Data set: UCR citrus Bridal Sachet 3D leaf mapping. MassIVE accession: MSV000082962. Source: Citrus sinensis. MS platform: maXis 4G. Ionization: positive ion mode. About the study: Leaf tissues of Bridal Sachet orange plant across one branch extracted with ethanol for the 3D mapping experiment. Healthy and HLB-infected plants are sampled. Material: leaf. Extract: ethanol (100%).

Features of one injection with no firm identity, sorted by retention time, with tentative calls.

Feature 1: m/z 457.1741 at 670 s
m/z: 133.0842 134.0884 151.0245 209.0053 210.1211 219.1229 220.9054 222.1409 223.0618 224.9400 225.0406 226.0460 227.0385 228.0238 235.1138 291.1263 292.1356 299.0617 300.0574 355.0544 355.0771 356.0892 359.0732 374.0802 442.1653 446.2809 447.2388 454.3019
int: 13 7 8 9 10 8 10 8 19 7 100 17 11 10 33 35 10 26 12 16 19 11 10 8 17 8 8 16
ion: - - - - - - - - - - - - - - - [C19H16FN2+] - - - [C20H10F3O3+] - [C20H13F3NO2+] - - - - - -
Annotation: Ion formula probably C25H24F3N2O3+. Estimated probability 0.58.

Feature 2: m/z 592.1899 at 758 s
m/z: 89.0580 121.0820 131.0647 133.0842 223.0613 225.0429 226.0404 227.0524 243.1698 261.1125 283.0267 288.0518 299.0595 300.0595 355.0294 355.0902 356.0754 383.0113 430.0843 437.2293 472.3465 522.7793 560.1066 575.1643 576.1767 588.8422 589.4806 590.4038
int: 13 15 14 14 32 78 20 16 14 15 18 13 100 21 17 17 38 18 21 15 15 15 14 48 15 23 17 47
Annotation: Reads as siloxane background ion. A better scan would help confirm this. Estimated probability 0.93.

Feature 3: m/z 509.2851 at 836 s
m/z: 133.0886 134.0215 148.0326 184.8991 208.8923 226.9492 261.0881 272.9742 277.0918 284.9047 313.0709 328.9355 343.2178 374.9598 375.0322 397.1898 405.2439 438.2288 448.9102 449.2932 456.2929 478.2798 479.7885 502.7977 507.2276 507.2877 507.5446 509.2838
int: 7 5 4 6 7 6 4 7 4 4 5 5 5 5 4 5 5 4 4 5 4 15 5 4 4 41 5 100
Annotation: Ion formula probably C26H46KO7+. Another ion of the same compound would help confirm this.

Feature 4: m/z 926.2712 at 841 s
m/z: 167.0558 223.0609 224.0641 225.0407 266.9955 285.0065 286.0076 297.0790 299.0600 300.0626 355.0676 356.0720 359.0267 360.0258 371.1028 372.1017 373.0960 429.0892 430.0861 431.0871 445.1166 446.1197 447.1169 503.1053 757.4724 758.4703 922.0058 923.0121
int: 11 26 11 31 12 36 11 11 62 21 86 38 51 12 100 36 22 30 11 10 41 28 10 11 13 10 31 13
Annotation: Reads as siloxane background ion. Estimated probability 0.95.

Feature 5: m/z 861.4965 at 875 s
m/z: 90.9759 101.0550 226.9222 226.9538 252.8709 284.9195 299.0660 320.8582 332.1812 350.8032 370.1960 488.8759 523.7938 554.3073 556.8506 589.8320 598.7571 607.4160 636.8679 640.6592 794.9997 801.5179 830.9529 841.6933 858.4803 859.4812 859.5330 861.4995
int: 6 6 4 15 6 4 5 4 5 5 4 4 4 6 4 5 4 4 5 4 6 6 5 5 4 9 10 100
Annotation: Ion formula probably C42H78KO15+. Another ion of the same compound would help confirm this.
